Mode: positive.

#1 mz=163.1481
72.9374 / 128, 79.0545 / 561 (C6H7+ loss of C6H12), 81.0701 / 561 (C6H9+ loss of C6H10), 89.0387 / 409, 93.0700 / 629 (C7H9+ loss of C5H10), 95.0856 / 454 (C7H11+ loss of C5H8), 107.0856 / 683 (C8H11+ loss of C4H8), 113.9638 / 184, 117.0335 / 385, 121.1012 / 979 (C9H13+ loss of C3H6), 131.9744 / 144, 135.0441 / 999, 145.0285 / 488, 163.1483 / 838 (precursor)
What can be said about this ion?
Ion formula C12H19+; adduct and structure open. Elutes at 710 s.

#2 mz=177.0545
79.0543 / 137 (C6H7+ loss of C4H2O3), 81.0700 / 180, 89.0386 / 253 (C7H5+ loss of C3H4O3), 91.0542 / 177 (C7H7+ loss of C3H2O3), 93.0698 / 288 (C7H9+ loss of C3O3), 107.0853 / 137, 117.0334 / 613 (C8H5O+ loss of C2H4O2), 117.0698 / 140, 131.0855 / 191, 133.1011 / 220, 145.0284 / 999 (C9H5O2+ loss of CH4O), 149.0598 / 209 (C9H9O2+ loss of CO), 159.1168 / 350, 177.0544 / 332 (precursor)
What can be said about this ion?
Likely formula C10H8O3 ([M+H]+, ion C10H9O3+). Elutes at 623 s.

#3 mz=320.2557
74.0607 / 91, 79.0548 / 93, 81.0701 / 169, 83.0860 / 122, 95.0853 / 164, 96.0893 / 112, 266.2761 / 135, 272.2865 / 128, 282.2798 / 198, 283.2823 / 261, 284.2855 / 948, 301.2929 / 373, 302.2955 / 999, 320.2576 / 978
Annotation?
Best ion formula, uncertain: C18H35NNaO2+. This ion alone may not settle the call. Elutes at 592 s.

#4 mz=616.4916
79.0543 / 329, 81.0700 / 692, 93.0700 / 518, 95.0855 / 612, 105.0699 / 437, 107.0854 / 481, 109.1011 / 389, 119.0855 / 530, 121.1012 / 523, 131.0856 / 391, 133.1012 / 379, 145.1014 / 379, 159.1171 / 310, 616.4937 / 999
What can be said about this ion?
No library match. Formula candidates: C38H66NO5+ (88% of fragment height). The first would be C38H65NO5 as [M+H]+. Under C38H66NO5+: fragments: 159.1171 C12H15+, 145.1014 C11H13+, 133.1012 C10H13+, 131.0856 C10H11+, 121.1012 C9H13+, 119.0855 C9H11+, 109.1011 C8H13+, 107.0854 C8H11+, 105.0699 C8H9+, 95.0855 C7H11+, 93.0700 C7H9+, 81.0700 C6H9+, 79.0543 C6H7+. Elutes at 759 s.

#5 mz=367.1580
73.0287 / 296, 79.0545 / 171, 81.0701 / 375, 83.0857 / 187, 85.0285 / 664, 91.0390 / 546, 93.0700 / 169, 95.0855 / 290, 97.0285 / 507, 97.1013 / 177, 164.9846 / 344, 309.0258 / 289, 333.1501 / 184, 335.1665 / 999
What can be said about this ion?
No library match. No confident formula. Small ions: 97.1013 C7H13+, 97.0285 C5H5O2+, 95.0855 C7H11+, 93.0700 C7H9+, 91.0390 C3H7O3+, 85.0285 C4H5O2+, 83.0857 C6H11+, 81.0701 C6H9+, 79.0545 C6H7+, 73.0287 C3H5O2+. Elutes at 696 s.

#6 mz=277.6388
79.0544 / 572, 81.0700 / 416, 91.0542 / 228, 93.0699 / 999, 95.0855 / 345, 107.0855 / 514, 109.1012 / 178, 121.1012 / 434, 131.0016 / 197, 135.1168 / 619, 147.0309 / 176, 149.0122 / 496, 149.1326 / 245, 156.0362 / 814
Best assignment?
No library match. No confident formula. Elutes at 709 s.

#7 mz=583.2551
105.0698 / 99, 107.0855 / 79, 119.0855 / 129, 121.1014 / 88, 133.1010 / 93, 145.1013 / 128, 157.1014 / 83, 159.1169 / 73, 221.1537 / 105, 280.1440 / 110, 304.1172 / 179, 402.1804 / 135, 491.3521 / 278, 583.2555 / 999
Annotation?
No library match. No confident formula. Small ions: 159.1169 C12H15+, 157.1014 C12H13+, 145.1013 C11H13+, 133.1010 C10H13+, 121.1014 C9H13+, 119.0855 C9H11+, 107.0855 C8H11+, 105.0698 C8H9+. Elutes at 671 s.

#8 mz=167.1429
79.0544 / 531 (C6H7+ loss of C5H12O), 81.0700 / 312 (C6H9+ loss of C5H10O), 83.0492 / 135 (C5H7O+ loss of C6H12), 83.0856 / 147 (C6H11+ loss of C5H8O), 84.9598 / 999, 85.0648 / 410 (C5H9O+ loss of C6H10), 91.0542 / 103 (C7H7+ loss of C4H12O), 93.0699 / 666 (C7H9+ loss of C4H10O), 95.0855 / 274 (C7H11+ loss of C4H8O), 102.9702 / 374, 120.9808 / 418, 121.1011 / 191 (C9H13+ loss of C2H6O), 149.1326 / 115 (C11H17+ loss of H2O), 167.1430 / 209 (precursor)
What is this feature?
Likely formula C11H18O ([M+H]+, ion C11H19O+). Elutes at 644 s.
Candidates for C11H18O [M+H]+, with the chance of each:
7% 2,4-Undecadienal, CCCCCCC=CC=CC=O
6% cyclobutyl(cyclohexyl)methanone, O=C(C1CCCCC1)C1CCC1
3% 2,6-dimethylnona-6,8-dien-4-one, C=CC=C(C)CC(=O)CC(C)C
84% something else

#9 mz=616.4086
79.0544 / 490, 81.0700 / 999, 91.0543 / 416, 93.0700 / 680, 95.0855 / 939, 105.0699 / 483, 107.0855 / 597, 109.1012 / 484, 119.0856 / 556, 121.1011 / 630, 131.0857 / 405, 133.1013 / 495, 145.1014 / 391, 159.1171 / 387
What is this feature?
Likely formula C40H54O5 ([M+H]+, ion C40H55O5+). Likely class: Prenol lipids. What was isolated is the M+1 isotope of that ion. Elutes at 759 s.

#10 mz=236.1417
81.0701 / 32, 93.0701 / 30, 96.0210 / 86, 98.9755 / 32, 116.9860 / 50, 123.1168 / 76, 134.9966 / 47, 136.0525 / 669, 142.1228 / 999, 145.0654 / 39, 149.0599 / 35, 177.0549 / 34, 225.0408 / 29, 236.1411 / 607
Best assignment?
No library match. No confident formula. Small ions: 142.1228 C8H16NO+. Elutes at 608 s.

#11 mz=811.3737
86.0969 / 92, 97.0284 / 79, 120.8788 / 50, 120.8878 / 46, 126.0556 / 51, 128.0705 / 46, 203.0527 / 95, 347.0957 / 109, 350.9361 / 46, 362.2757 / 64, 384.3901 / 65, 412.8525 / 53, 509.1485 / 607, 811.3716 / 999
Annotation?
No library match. No confident formula. Small ions: 126.0556 C6H8NO2+, 97.0284 C5H5O2+, 86.0969 C5H12N+. Possible markers: 86.0969 (leucine or isoleucine immonium). Elutes at 590 s.

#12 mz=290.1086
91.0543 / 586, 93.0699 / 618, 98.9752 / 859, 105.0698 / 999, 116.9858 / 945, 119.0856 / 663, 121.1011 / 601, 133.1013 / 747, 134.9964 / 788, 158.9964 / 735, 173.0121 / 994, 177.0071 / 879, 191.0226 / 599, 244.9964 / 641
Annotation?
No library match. No confident formula. Elutes at 631 s.

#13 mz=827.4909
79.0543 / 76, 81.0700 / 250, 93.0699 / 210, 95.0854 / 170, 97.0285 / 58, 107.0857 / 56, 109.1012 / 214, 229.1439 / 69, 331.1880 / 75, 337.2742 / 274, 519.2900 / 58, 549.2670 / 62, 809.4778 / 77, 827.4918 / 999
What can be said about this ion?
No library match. No confident formula. Small ions: 109.1012 C8H13+, 107.0857 C8H11+, 97.0285 C5H5O2+, 95.0854 C7H11+, 93.0699 C7H9+, 81.0700 C6H9+, 79.0543 C6H7+. Elutes at 863 s.

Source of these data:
Species: Solanum lycopersicum
Acquired on: Q Exactive
Method: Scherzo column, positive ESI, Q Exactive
Material: Stem
Extract: methanol-water (1:1)
Title: Tomato Endophyte Positive Mode
Keywords: Tomato, Endophyte
